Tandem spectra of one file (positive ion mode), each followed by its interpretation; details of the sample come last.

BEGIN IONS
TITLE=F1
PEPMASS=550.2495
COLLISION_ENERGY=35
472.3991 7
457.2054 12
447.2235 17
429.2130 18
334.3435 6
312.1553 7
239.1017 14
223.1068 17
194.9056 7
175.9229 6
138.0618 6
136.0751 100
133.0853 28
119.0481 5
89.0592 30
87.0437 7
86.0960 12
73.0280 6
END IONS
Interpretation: Likely formula C25H35N5O9 ([M+H]+, ion C25H36N5O9+). Class: Polypeptides. RT = 441 s.
Peak formulas, by exact mass: 73.0280 = C3H5O2+ | 86.0960 = C5H12N+ | 87.0437 = C4H7O2+ | 89.0592 = C4H9O2+ | 119.0481 = C8H7O+ | 133.0853 = C6H13O3+ | 136.0751 = C8H10NO+ | 223.1068 = C11H15N2O3+ | 239.1017 = C11H15N2O4+ | 457.2054 = C23H29N4O6+ (loss of C2H7NO3)

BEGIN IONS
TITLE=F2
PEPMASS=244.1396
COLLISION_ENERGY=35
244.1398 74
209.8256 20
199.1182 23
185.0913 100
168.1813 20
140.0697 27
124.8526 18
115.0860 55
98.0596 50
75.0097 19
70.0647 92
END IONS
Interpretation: Likely formula C9H17N5O3 ([M+H]+, ion C9H18N5O3+). A better scan would help confirm this. RT = 453 s.
Peak formulas, by exact mass: 70.0647 = C4H8N+ | 98.0596 = C5H8NO+ | 115.0860 = C5H11N2O+ | 140.0697 = C7H10NO2+ | 185.0913 = C8H13N2O3+ (loss of CH5N3) | 199.1182 = C8H15N4O2+ (loss of CH3NO) | 244.1398 = precursor
Structure candidates for C9H14N4O3 [M+NH4]+, most likely first: 0.16 Carnosine, NCCC(=O)NC(Cc1cnc[nH]1)C(=O)O | 0.84 not listed

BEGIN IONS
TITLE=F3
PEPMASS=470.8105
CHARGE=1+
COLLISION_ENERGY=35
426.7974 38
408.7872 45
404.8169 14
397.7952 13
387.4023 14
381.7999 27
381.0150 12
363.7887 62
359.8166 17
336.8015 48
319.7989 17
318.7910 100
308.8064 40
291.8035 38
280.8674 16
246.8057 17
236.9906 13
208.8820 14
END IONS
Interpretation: Likely inorganic or metal-containing ion. RT = 454 s

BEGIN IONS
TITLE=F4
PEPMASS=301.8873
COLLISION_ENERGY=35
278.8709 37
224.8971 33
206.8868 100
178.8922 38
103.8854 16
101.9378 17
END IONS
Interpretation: Likely inorganic or metal-containing ion. RT = 454 s

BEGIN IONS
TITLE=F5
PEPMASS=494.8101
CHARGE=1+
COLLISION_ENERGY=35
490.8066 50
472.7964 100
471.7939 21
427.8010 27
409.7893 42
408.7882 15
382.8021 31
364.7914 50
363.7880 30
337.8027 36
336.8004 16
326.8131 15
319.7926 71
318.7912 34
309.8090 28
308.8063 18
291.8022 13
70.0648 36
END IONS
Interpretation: Likely inorganic or metal-containing ion. RT = 456 s

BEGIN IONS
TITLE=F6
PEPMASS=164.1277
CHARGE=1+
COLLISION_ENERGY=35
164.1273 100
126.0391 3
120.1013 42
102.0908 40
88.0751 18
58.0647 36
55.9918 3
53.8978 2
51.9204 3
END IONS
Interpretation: Likely tris(2-hydroxyethyl)-methylazanium, C[N+](CCO)(CCO)CCO (C7H18NO3, [M]+). Class: Organonitrogen compounds. RT = 456 s.
Peak formulas, by exact mass: 58.0647 = C3H8N+ | 88.0751 = C4H10NO+ (loss of C3H8O2) | 102.0908 = C5H12NO+ (loss of C2H6O2) | 120.1013 = C5H14NO2+ (loss of C2H4O) | 164.1273 = precursor
Structure candidates for C7H18NO3 [M]+, most likely first: 0.75 tris(2-hydroxyethyl)-methylazanium, C[N+](CCO)(CCO)CCO | 0.25 not listed

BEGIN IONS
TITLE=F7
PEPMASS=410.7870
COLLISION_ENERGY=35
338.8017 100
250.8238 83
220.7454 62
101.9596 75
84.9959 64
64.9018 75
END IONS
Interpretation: Likely inorganic or metal-containing ion. RT = 458 s

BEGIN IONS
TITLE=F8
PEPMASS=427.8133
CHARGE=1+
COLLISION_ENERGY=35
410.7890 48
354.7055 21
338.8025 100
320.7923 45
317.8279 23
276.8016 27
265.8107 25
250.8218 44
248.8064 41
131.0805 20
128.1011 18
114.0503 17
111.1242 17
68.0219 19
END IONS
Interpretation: Likely inorganic or metal-containing ion. RT = 458 s

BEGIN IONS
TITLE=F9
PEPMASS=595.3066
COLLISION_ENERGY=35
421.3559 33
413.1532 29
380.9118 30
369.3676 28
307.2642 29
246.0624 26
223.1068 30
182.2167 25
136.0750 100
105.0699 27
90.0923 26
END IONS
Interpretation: Likely formula C27H39N5O9 ([M+NH4]+, ion C27H43N6O9+). Class: Polypeptides. A better scan would help confirm this. RT = 464 s.
Peak formulas, by exact mass: 105.0699 = C8H9+ | 136.0750 = C8H10NO+ | 223.1068 = C11H15N2O3+ | 246.0624 = C12H10N2O4+• | 413.1532 = C18H25N2O9+

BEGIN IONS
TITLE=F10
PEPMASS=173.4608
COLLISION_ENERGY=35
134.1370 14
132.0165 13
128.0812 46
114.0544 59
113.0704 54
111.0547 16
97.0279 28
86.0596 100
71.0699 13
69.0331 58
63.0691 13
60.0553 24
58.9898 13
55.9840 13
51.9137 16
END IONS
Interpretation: No annotation. The spectrum may be mixed. RT = 467 s

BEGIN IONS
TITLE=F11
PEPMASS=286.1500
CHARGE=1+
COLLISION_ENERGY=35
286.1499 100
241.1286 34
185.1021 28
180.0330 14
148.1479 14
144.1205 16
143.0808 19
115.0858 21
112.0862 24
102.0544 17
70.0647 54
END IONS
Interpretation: Tentative composition C11H20N5O4+. RT = 475 s.
Peak formulas, by exact mass: 70.0647 = C4H8N+ | 102.0544 = C4H8NO2+ | 112.0862 = C5H10N3+ | 115.0858 = C5H11N2O+ | 143.0808 = C6H11N2O2+ | 185.1021 = C7H13N4O2+ | 241.1286 = C10H17N4O3+ (loss of CH3NO) | 286.1499 = precursor

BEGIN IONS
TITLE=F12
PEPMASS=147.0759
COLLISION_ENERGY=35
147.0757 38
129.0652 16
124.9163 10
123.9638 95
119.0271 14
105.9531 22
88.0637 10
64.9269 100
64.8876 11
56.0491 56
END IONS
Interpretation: Tentative composition C5H11N2O3+. A better scan would help confirm this. Some main peaks are unassigned, so the spectrum may be mixed. RT = 477 s

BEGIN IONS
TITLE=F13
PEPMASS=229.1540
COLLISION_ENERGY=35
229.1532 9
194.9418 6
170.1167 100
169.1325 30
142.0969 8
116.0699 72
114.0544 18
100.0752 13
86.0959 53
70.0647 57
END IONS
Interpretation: Likely formula C11H20N2O3 ([M+H]+, ion C11H21N2O3+). Class: Carboxylic acids and derivatives. The spectrum may be mixed. RT = 482 s.
Peak formulas, by exact mass: 70.0647 = C4H8N+ | 86.0959 = C5H12N+ | 100.0752 = C5H10NO+ | 114.0544 = C5H8NO2+ | 116.0699 = C5H10NO2+ | 169.1325 = C9H17N2O+ (loss of C2H4O2) | 170.1167 = C9H16NO2+ (loss of C2H5NO) | 229.1532 = precursor

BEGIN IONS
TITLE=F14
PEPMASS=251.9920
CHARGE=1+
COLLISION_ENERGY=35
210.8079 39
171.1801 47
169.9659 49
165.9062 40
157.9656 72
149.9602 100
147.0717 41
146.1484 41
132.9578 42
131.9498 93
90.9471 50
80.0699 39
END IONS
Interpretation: Likely inorganic or metal-containing ion. RT = 482 s

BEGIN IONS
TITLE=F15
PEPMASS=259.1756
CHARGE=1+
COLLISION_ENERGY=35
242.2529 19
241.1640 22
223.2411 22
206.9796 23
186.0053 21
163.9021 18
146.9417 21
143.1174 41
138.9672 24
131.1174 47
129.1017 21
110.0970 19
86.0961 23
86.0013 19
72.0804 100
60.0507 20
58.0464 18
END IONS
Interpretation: Likely formula C11H22N4O3 ([M+H]+, ion C11H23N4O3+). A better scan would help confirm this. RT = 483 s.
Peak formulas, by exact mass: 72.0804 = C4H10N+ | 86.0961 = C5H12N+ | 129.1017 = C6H13N2O+ | 131.1174 = C6H15N2O+ | 143.1174 = C7H15N2O+ | 241.1640 = C11H21N4O2+ (loss of H2O)

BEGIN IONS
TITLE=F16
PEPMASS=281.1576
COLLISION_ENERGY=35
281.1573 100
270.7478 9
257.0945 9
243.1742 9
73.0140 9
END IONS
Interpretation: Ion formula C11H22N4NaO3+; adduct and structure open. Another ion of the same compound would help confirm this. RT = 483 s

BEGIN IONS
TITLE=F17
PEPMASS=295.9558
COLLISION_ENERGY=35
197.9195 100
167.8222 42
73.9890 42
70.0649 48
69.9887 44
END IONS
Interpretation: Tentative composition C6H8ClKNO8+. RT = 484 s.
Peak formulas, by exact mass: 197.9195 = CH2ClKNO6+ (loss of C5H6O2)

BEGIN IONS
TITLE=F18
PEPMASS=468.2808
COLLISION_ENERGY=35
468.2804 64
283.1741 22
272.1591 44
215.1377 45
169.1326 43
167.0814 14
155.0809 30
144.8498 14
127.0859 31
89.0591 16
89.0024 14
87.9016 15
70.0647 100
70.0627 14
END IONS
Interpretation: Likely formula C22H37N5O6 ([M+H]+, ion C22H38N5O6+). Class: Polypeptides. A better scan would help confirm this. RT = 484 s.
Peak formulas, by exact mass: 70.0647 = C4H8N+ | 127.0859 = C6H11N2O+ | 155.0809 = C7H11N2O2+ | 167.0814 = C8H11N2O2+ | 169.1326 = C9H17N2O+ | 215.1377 = C10H19N2O3+ | 272.1591 = C12H22N3O4+ | 283.1741 = C13H23N4O3+ | 468.2804 = precursor
Structure candidates for C22H37N5O6 [M+H]+, most likely first: 0.17 CC(C)C(NC(=O)C1CCCN1C(=O)CNC(=O)C(NC(=O)C1CCCN1)C(C)C)C(=O)O (in silico) | 0.83 not listed

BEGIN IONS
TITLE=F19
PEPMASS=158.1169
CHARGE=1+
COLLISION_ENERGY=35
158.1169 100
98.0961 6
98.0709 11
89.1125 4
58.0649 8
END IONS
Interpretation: Likely formula C8H15NO2 ([M+H]+, ion C8H16NO2+). RT = 489 s

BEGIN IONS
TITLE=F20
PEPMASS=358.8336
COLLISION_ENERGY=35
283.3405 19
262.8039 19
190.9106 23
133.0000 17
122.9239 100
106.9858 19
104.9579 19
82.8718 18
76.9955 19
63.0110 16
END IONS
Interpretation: Likely inorganic or metal-containing ion. RT = 490 s

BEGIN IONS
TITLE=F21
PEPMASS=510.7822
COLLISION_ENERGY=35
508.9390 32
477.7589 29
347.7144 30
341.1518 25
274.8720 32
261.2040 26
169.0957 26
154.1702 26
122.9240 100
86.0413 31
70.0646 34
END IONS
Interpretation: Likely inorganic or metal-containing ion. A better scan would help confirm this. RT = 492 s

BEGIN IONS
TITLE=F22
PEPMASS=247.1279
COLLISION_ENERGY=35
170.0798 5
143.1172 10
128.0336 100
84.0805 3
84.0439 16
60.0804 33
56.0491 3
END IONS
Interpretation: Tentative composition C10H19N2O5+. RT = 493 s.
Peak formulas, by exact mass: 60.0804 = C3H10N+ | 84.0439 = C4H6NO+ | 128.0336 = C5H6NO3+ | 143.1172 = C7H15N2O+ | 170.0798 = C8H12NO3+ (loss of C2H7NO2)

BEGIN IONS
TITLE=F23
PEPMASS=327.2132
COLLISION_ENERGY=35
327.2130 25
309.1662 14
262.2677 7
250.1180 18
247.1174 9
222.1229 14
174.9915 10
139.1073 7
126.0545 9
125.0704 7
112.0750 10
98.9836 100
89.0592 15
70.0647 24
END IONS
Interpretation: Unknown. The spectrum may be mixed. RT = 494 s

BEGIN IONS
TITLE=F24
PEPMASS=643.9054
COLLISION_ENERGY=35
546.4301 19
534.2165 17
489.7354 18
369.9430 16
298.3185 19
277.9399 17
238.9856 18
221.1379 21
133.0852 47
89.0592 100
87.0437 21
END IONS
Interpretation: No confident match or formula. The spectrum may be mixed. RT = 495 s

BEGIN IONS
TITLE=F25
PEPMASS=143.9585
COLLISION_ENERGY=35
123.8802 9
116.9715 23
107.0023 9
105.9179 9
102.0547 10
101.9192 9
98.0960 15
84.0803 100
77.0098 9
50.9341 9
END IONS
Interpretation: Unassigned. The spectrum may be mixed. RT = 495 s

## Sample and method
Organism: Homo sapiens
Instrument: Obitrap ID-X Tribrid
Time: 834 days post-mortem
Method: HILIC, positive ESI, metabolomics
Clinical group: deceased body donor
Material: tibial bone
Decomposition stage: Skeletonised
Project: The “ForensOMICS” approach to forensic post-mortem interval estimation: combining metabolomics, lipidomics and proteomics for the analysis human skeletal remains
